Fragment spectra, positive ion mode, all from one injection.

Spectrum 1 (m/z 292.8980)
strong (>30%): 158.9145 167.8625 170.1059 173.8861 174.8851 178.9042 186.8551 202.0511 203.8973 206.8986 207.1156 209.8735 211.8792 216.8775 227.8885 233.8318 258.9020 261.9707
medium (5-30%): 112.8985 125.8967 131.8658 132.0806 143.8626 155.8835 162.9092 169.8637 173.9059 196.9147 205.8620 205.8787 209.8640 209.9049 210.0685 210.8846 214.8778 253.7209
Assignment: Precursor loses C3H2O3 to 206.8986. The spectrum may be mixed. Observed at 22.9 min. CE 15.

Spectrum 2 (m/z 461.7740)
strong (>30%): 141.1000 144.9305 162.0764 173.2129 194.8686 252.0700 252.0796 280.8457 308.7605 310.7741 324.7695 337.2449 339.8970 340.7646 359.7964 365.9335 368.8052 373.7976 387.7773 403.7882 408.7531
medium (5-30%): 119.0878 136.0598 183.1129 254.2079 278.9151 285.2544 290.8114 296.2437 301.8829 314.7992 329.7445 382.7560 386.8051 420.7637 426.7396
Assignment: Precursor loses C2H2O3 to 387.7773. The spectrum may be mixed. Observed at 20.4 min. CE 15.

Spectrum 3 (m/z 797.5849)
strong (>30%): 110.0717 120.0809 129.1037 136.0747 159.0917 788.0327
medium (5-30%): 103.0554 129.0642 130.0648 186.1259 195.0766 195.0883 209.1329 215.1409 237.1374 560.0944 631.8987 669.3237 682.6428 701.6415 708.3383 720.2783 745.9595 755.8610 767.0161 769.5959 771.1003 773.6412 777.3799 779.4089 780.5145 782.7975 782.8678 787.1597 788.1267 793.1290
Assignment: Small ions: 159.0917 C10H11N2+, 130.0648 C9H8N+, 120.0809 C8H10N+. Possible markers: 159.0917 (tryptophan immonium), 130.0648 (indole methylene), 120.0809 (phenylalanine immonium). The spectrum may be mixed. Observed at 16.0 min. CE 15.

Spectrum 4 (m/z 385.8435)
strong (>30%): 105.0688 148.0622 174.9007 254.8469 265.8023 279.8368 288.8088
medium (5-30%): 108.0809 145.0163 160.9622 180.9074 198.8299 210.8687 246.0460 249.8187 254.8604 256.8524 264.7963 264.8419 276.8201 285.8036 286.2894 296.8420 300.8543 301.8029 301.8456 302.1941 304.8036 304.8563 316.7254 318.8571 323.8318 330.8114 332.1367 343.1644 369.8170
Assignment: Small ions: 148.0622 C6H6N5+, 108.0809 C7H10N+. The spectrum may be mixed. Observed at 23.3 min. CE 15.

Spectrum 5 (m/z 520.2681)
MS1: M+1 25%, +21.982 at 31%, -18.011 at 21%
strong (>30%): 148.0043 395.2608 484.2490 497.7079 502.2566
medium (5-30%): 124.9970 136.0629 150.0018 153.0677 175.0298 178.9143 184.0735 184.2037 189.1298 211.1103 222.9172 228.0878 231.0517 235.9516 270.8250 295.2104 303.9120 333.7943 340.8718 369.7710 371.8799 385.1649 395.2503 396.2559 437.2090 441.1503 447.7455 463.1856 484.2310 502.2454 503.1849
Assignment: Tentative composition C26H43NNaO6S+. Observed at 16.4 min. CE 15.

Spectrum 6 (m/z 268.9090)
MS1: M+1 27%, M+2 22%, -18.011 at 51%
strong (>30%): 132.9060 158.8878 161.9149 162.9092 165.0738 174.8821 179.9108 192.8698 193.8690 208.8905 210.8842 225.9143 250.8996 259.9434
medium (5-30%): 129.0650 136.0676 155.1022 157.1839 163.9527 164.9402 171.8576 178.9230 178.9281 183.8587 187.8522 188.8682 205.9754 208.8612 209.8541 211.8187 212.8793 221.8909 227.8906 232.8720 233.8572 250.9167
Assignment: Precursor loses H2O to 250.8996, C2H4O2 to 208.8905. Observed at 22.2 min. CE 15.

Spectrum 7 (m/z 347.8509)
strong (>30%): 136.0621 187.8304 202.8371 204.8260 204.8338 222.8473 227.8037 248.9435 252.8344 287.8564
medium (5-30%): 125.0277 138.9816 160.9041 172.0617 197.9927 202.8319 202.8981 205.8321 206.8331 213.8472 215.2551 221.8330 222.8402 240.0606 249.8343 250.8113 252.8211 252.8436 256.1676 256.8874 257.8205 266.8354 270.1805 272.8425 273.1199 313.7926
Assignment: Small ions: 136.0621 C5H6N5+. Possible markers: 136.0621 (protonated adenine). The spectrum may be mixed. Observed at 23.4 min. CE 15.

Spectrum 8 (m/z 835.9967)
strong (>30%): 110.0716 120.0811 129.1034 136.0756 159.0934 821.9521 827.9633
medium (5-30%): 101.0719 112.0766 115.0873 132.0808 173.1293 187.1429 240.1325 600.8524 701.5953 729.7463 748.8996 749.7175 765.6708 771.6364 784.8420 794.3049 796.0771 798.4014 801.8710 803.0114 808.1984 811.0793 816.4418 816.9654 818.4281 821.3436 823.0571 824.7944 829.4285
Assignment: Small ions: 132.0808 C9H10N+, 120.0811 C8H10N+, 115.0873 C5H11N2O+, 112.0766 C6H10NO+, 110.0716 C5H8N3+, 101.0719 C4H9N2O+. Possible markers: 120.0811 (phenylalanine immonium), 110.0716 (histidine immonium). The spectrum may be mixed. Observed at 16.0 min. CE 15.

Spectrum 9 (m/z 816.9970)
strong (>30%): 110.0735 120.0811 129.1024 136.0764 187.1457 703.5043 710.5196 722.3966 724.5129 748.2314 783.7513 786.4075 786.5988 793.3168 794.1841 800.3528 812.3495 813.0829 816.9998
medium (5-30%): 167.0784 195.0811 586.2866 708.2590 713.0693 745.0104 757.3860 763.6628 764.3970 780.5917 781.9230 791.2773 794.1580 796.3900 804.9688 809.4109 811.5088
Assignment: Small ions: 136.0764 C8H10NO+, 120.0811 C8H10N+. Possible markers: 136.0764 (tyrosine immonium), 120.0811 (phenylalanine immonium). The spectrum may be mixed. Observed at 16.1 min. CE 15.

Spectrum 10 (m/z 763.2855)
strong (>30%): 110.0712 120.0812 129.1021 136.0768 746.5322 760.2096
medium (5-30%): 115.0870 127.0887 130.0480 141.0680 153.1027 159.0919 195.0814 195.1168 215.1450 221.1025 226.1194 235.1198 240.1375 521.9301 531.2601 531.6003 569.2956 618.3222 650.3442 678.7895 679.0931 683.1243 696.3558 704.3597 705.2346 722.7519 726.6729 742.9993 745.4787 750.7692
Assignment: Small ions: 159.0919 C10H11N2+, 153.1027 C8H13N2O+, 136.0768 C8H10NO+, 120.0812 C8H10N+, 115.0870 C5H11N2O+, 110.0712 C5H8N3+. Possible markers: 159.0919 (tryptophan immonium), 136.0768 (tyrosine immonium), 120.0812 (phenylalanine immonium). The spectrum may be mixed. Observed at 16.1 min. CE 15.

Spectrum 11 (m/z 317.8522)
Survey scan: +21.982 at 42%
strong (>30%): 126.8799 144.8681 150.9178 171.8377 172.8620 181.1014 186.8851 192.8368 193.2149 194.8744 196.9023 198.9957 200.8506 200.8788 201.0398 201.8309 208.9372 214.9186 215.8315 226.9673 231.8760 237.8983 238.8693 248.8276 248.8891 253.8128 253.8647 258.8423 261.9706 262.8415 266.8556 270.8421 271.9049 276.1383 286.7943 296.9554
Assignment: Precursor loses SO3 to 237.8983. Observed at 23.9 min. CE 15.

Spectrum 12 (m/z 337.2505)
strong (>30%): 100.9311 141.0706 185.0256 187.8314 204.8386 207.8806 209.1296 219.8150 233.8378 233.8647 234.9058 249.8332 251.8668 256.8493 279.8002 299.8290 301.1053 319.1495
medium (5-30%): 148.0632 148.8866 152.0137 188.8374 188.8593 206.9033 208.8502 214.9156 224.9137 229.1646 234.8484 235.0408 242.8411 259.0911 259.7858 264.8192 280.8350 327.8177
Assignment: Unknown. The spectrum may be mixed. Observed at 17.1 min. CE 15.

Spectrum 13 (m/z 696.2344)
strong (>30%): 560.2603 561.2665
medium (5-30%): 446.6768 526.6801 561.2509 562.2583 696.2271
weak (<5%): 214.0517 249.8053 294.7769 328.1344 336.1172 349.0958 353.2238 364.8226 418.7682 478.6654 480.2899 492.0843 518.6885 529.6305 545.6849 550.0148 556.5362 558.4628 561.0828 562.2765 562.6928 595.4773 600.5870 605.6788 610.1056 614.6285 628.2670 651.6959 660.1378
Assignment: Tentative formulas, best first: C38H38N3O8S+ 0.09. The spectrum may be mixed. Observed at 17.0 min. CE 15.

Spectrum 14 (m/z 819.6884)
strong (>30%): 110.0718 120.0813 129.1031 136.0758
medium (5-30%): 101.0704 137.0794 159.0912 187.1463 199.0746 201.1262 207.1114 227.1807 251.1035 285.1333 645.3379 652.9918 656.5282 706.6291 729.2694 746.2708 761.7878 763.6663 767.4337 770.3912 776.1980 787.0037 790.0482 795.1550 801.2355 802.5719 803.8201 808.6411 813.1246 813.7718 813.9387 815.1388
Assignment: Small ions: 129.1031 C6H13N2O+, 120.0813 C8H10N+, 101.0704 C4H9N2O+. Possible markers: 120.0813 (phenylalanine immonium). The spectrum may be mixed. Observed at 16.0 min. CE 15.

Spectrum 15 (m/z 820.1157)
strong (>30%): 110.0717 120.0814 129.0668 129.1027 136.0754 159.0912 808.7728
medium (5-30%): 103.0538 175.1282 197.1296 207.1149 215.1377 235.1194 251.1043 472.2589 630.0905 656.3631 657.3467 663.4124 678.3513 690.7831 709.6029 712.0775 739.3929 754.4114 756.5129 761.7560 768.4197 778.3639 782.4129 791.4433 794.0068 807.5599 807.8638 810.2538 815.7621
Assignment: Small ions: 129.1027 C6H13N2O+, 120.0814 C8H10N+, 103.0538 C8H7+. Possible markers: 120.0814 (phenylalanine immonium). The spectrum may be mixed. Observed at 16.1 min. CE 15.

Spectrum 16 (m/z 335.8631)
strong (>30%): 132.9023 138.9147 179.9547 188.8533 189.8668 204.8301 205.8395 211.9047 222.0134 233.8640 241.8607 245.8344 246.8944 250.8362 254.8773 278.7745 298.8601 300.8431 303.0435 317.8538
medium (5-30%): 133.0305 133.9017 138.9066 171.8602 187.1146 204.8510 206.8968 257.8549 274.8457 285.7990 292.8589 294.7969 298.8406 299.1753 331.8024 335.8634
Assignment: Precursor loses H2O to 317.8538. The spectrum may be mixed. Observed at 21.8 min. CE 15.

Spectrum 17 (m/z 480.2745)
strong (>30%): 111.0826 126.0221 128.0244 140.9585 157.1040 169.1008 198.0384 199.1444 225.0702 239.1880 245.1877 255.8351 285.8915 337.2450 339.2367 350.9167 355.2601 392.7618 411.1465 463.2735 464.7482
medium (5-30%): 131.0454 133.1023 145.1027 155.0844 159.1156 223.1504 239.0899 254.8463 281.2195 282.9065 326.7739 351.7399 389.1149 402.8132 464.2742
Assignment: Small ions: 169.1008 C13H13+, 133.1023 C10H13+. The spectrum may be mixed. Observed at 18.5 min. CE 15.

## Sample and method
MS platform: Waters SYNAPT G2-S
